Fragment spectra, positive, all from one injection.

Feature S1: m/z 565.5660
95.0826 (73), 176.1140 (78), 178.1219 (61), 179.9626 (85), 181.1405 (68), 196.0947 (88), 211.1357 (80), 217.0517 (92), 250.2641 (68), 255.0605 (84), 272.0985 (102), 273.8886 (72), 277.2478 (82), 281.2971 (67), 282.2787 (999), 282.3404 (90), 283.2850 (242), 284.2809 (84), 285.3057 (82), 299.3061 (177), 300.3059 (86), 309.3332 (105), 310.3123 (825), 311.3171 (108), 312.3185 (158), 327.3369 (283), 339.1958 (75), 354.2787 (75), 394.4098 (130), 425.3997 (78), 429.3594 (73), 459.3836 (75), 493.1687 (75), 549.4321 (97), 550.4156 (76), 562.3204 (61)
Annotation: Ion formula probably C36H73N2O2+. Elutes at 10.8 min.

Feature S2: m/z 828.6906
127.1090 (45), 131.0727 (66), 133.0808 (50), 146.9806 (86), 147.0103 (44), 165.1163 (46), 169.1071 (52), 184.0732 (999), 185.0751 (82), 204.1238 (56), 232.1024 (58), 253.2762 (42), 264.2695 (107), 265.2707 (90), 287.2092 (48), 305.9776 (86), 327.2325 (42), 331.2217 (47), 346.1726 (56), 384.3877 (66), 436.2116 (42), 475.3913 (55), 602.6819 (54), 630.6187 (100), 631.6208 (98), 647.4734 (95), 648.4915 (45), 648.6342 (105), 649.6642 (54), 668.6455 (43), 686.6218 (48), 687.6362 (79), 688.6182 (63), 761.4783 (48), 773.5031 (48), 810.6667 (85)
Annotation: No formula scored well. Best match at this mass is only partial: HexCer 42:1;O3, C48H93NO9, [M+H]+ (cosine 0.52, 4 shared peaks). Elutes at 9.1 min.

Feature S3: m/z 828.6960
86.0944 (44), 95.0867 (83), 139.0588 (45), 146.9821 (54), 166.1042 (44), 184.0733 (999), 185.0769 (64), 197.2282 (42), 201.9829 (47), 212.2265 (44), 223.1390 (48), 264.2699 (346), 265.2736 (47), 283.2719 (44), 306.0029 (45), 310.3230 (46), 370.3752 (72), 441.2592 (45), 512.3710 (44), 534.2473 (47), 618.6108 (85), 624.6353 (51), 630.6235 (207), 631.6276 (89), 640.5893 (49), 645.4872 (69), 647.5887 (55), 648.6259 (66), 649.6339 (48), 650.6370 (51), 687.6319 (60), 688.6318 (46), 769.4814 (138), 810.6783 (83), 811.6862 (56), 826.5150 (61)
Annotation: No formula scored well. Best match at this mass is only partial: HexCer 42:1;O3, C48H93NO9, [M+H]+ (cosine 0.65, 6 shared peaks). Elutes at 8.6 min.

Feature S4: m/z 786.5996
94.1295 (117), 95.0846 (137, C7H11+), 146.9816 (80), 151.0095 (97), 166.9892 (86, C7H4O3P+), 184.0745 (999), 195.0037 (126, C5H8O6P+), 208.0050 (141), 264.2700 (91, C18H34N+), 265.9368 (95), 272.1055 (106), 327.3410 (101), 371.0905 (91), 402.0266 (80), 424.9722 (79), 438.2200 (91, C19H37NO8P+), 455.3244 (119, C26H48O4P+), 459.2522 (84, C23H40O7P+), 485.2072 (80), 500.2446 (80), 519.3143 (112), 524.2637 (135), 547.0034 (79), 584.9494 (93), 585.0936 (80), 603.5454 (80), 605.5555 (205), 617.6443 (113), 668.5181 (104), 669.1608 (88), 723.2161 (101), 725.3400 (93), 726.5527 (166), 743.2496 (77), 783.5330 (75), 784.5778 (203)
Annotation: Ion formula probably C44H85NO8P+. Class: Glycerophospholipids. Elutes at 6.9 min.

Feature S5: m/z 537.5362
254.2570 (61), 264.2671 (48, C18H34N+), 281.2958 (154, C18H37N2+), 282.2796 (999, C18H36NO+), 282.3386 (45), 283.2825 (328), 299.3047 (166, C18H39N2O+), 300.3102 (42), 499.2733 (42)
Annotation: Likely formula C34H68N2O2 ([M+H]+, ion C34H69N2O2+). A better scan would help confirm this. Elutes at 10.5 min.
Chance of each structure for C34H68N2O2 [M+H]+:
- N-[2-(hexadecanoylamino)ethyl]hexadecanamide, CCCCCCCCCCCCCCCC(=O)NCCNC(=O)CCCCCCCCCCCCCCC, p=0.24
- 2-hexyl-N-[2-(2-hexyldecanoylamino)ethyl]decanamide, CCCCCCCCC(CCCCCC)C(=O)NCCNC(=O)C(CCCCCC)CCCCCCCC, p=0.03
- not listed, p=0.73

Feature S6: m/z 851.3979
82.9474 (56), 137.9756 (67), 163.0517 (61), 176.0670 (87), 184.0744 (82), 198.0694 (80), 200.9531 (58), 235.2512 (60), 282.2892 (57), 337.3175 (65), 375.3383 (63), 397.9402 (53), 415.2164 (143, C17H35O11+), 416.1957 (58), 437.1963 (999), 437.8669 (53), 438.1960 (604), 438.2455 (53), 439.2047 (125), 440.9212 (60), 471.2841 (63), 499.8941 (78), 501.7135 (51), 519.0748 (57), 554.9222 (51), 568.7559 (57), 576.1945 (57), 576.5092 (60), 579.7836 (60), 600.2364 (50), 601.5033 (51), 627.2366 (66), 629.9029 (51), 807.9925 (61), 809.0336 (62), 809.9781 (60)
Annotation: Ion formula probably C48H60NaO12+. A better scan would help confirm this. Elutes at 6.0 min.

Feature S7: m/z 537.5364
93.9751 (82), 140.0683 (82), 158.9976 (109), 197.1495 (131), 222.8505 (84), 222.9544 (101), 256.2620 (71, C16H34NO+), 264.2663 (71, C18H34N+), 266.2498 (93), 281.2931 (254, C18H37N2+), 282.0947 (210), 282.2777 (999, C18H36NO+), 282.3318 (110), 283.2858 (208), 299.3079 (303), 300.3127 (76), 301.1360 (80), 302.3618 (79), 306.3117 (101), 309.3285 (76), 318.2867 (76), 327.1966 (74), 359.1783 (93), 363.1703 (227), 364.1685 (79), 376.3624 (71), 393.3288 (73), 421.2367 (82), 441.2247 (69), 463.4358 (85), 470.7996 (80), 476.5016 (69), 493.4336 (76), 499.2779 (99), 500.2693 (92), 522.3530 (79)
Annotation: Ion formula probably C34H69N2O2+. Elutes at 10.4 min.
Chance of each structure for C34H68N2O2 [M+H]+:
- N-[2-(hexadecanoylamino)ethyl]hexadecanamide, CCCCCCCCCCCCCCCC(=O)NCCNC(=O)CCCCCCCCCCCCCCC, p=0.29
- 2-hexyl-N-[2-(2-hexyldecanoylamino)ethyl]decanamide, CCCCCCCCC(CCCCCC)C(=O)NCCNC(=O)C(CCCCCC)CCCCCCCC, p=0.03
- not listed, p=0.68

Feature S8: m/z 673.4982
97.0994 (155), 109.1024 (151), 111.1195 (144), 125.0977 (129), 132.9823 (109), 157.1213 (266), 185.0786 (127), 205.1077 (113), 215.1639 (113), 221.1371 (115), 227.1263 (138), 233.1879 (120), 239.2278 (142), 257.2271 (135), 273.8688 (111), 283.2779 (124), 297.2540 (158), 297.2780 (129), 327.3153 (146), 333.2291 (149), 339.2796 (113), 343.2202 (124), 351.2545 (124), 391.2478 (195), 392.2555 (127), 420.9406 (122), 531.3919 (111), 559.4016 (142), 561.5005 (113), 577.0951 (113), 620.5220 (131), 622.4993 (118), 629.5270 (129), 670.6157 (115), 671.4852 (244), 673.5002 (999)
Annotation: Ion formula probably C39H70NaO7+. This ion alone may not settle the call. Elutes at 10.3 min.

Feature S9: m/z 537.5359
92.1132 (81), 95.0826 (94), 119.0928 (90), 124.0889 (119), 124.9332 (64), 155.0025 (65), 173.0959 (101), 211.0317 (70), 239.2432 (98), 254.1500 (76), 256.2748 (70), 257.2623 (85), 274.2770 (79), 281.2984 (203), 282.2794 (999, C18H36NO+), 283.2822 (213), 298.2797 (70), 299.1180 (74), 299.3022 (333, C18H39N2O+), 300.3073 (195), 301.7987 (63), 309.2758 (78, C20H37O2+), 310.3188 (75), 322.3141 (81), 322.3475 (65, C22H44N+), 331.2146 (85), 331.3340 (70), 333.2074 (94), 361.2384 (82), 385.2651 (65), 418.1923 (93), 437.1881 (93), 477.2267 (81), 499.2531 (68), 534.5126 (78), 535.4000 (71)
Annotation: Ion formula probably C34H69N2O2+. Elutes at 11.0 min.
Chance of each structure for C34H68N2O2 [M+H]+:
- N-[2-(hexadecanoylamino)ethyl]hexadecanamide, CCCCCCCCCCCCCCCC(=O)NCCNC(=O)CCCCCCCCCCCCCCC, p=0.20
- not listed, p=0.80

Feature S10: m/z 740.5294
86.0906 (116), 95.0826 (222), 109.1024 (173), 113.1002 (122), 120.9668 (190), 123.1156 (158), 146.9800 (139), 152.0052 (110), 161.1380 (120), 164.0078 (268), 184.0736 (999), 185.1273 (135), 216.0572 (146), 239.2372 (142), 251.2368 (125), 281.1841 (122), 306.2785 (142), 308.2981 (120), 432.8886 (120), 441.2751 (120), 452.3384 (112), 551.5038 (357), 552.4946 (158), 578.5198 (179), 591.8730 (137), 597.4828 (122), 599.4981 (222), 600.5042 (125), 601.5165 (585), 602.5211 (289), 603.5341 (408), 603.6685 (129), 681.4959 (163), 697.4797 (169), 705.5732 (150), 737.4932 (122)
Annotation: Low-mass fragments fit 161.1380 C6H17N4O+. Ranked ion formulas (unconfirmed): C39H75NNaO10+ (87% of fragment height). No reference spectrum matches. Elutes at 8.5 min.

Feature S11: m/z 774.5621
93.0679 (45), 109.0714 (48), 145.9976 (46), 146.9854 (44), 155.1760 (46), 175.1422 (43), 184.0740 (999), 193.9753 (45), 195.0005 (127), 195.1176 (40, C15H15+), 203.1739 (42), 219.0011 (47), 251.2341 (43, C17H31O+), 269.1429 (44), 299.0644 (68, C13H16O6P+), 342.3707 (43, C22H48NO+), 355.0748 (45), 372.1088 (49), 385.2732 (49), 387.2841 (65), 415.0403 (47), 415.2185 (41), 463.2289 (45), 567.3766 (41), 629.5475 (68, C41H73O4+), 681.3723 (40), 731.4938 (43), 756.5478 (43, C42H79NO8P+ loss of H2O), 770.6331 (45), 771.5129 (53), 772.5503 (123), 774.5533 (102)
Annotation: Tentatively the lipid PC 34:2;O (C42H80NO9P, [M+H]+). Elutes at 10.7 min.

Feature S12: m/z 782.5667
99.8593 (64), 109.8992 (88), 125.0010 (77), 146.9812 (247), 164.8740 (60), 183.9555 (83), 184.0738 (999), 217.2101 (60), 224.0156 (72), 264.2710 (72), 268.1684 (60), 357.1472 (68), 359.2541 (63, C23H35O3+), 362.9257 (63), 366.2469 (135), 391.2780 (58), 482.8891 (69), 497.3498 (69), 542.5305 (63, C37H68NO+), 557.2698 (61), 575.5004 (92, C37H67O4+), 577.5304 (111), 591.5253 (81), 597.4817 (111), 599.4943 (101), 600.7956 (64), 642.0231 (67), 666.4902 (161), 721.4800 (141), 723.4865 (81), 723.6329 (58), 725.5647 (93), 726.5598 (64), 728.5340 (76, C44H75NO5P+ loss of 3 H2O), 780.5466 (83), 782.5614 (87, C44H81NO8P+ precursor)
Annotation: Probably PC 36:4, C44H80NO8P, as [M+H]+. Elutes at 7.7 min.

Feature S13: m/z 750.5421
94.0832 (84), 111.1134 (110), 125.0001 (84, C2H6O4P+), 131.0821 (176), 135.1184 (100), 138.0573 (87), 146.1925 (85), 146.9817 (90), 176.0695 (97, C10H10NO2+), 184.0726 (999), 185.0741 (172), 239.2357 (81, C16H31O+), 248.2497 (87), 309.2487 (106), 311.2585 (87, C19H35O3+), 312.8141 (79), 313.2735 (149, C19H37O3+), 341.3159 (81), 361.2773 (179), 362.2738 (137), 380.9276 (91), 387.2906 (106), 387.3326 (87), 389.2972 (85), 407.2050 (82), 425.2429 (103, C23H38O5P+), 487.9173 (99), 567.3246 (102), 577.5204 (592), 578.5200 (216), 581.4404 (79), 605.5479 (108, C39H73O4+), 623.3192 (100), 652.4365 (91, C36H63NO7P+ loss of C7H14), 682.4210 (81), 729.0713 (93)
Annotation: Ion formula probably C43H77NO7P+. Class: Glycerophospholipids. Elutes at 8.0 min.

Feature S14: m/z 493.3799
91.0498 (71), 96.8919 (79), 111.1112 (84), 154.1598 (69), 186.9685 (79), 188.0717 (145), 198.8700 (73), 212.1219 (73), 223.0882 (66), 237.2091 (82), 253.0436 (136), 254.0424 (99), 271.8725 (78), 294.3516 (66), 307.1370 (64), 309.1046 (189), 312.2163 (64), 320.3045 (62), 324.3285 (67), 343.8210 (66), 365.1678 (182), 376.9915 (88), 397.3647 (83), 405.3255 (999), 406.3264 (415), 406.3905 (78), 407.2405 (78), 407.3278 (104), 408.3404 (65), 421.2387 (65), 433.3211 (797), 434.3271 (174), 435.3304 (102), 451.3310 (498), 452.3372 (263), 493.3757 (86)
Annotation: Neutral losses: C3H6 to 451.3310. Low-mass fragments fit 154.1598 C10H20N+. No formula scored well. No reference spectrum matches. Elutes at 10.4 min.

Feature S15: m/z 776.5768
76.9179 (66), 89.0577 (59), 124.9989 (78, C2H6O4P+), 140.0660 (67), 146.9813 (68), 161.0774 (90), 184.0736 (999), 185.0759 (65), 195.0005 (69), 197.0073 (58, C8H5O6+), 265.2627 (70), 269.2240 (61, C20H29+), 273.9413 (72), 291.0865 (75, C15H15O6+), 321.2729 (71), 339.1776 (57, C18H27O6+), 339.2931 (117), 368.1169 (64), 390.2874 (67), 472.8595 (58), 497.8949 (61), 506.4790 (71), 509.3372 (74), 521.5176 (80), 589.5306 (139, C35H74O4P+), 600.5710 (60, C40H74NO2+), 635.5817 (65), 636.4741 (59), 675.6050 (69), 695.7103 (64), 726.6032 (75), 740.5043 (58), 759.5774 (79), 772.5425 (103), 772.5922 (70), 774.5536 (109)
Annotation: Likely formula C42H82NO9P ([M+H]+, ion C42H83NO9P+). Class: Glycerophospholipids. Elutes at 8.1 min.

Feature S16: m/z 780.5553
133.8435 (93), 146.9825 (312, C4H4O4P+), 148.9911 (97), 166.0656 (85, C12H8N+), 175.1447 (99), 184.0729 (999), 195.0035 (86, C5H8O6P+), 204.0844 (97, C8H14NO5+), 227.1356 (110), 237.2215 (91, C16H29O+), 247.1389 (97), 274.9460 (109), 340.0645 (83), 407.3050 (90), 464.2413 (88, C21H39NO8P+), 483.3742 (112), 498.1482 (91), 509.7954 (86), 547.1195 (94), 549.4980 (99), 577.5331 (90), 580.9034 (102), 590.5294 (152), 597.4797 (123), 599.4986 (225, C39H67O4+), 599.5831 (88), 605.4042 (101), 666.4784 (149, C38H69NO6P+), 719.4772 (133), 722.4852 (93), 724.4996 (136), 725.5523 (181), 726.5557 (99), 726.6361 (97), 734.5452 (102, C43H77NO6P+ loss of CH2O2), 780.5504 (240, C44H79NO8P+ precursor)
Annotation: Ion formula probably C44H79NO8P+. Class: Glycerophospholipids. Elutes at 7.9 min.

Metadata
Study organism: Homo sapiens
Mass spectrometer: maXis
Preparation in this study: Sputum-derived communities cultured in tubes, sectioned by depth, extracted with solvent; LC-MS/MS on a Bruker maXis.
Run details: material: sputum culture section; treatment: untreated
Dataset: 3D WinCF Tubes
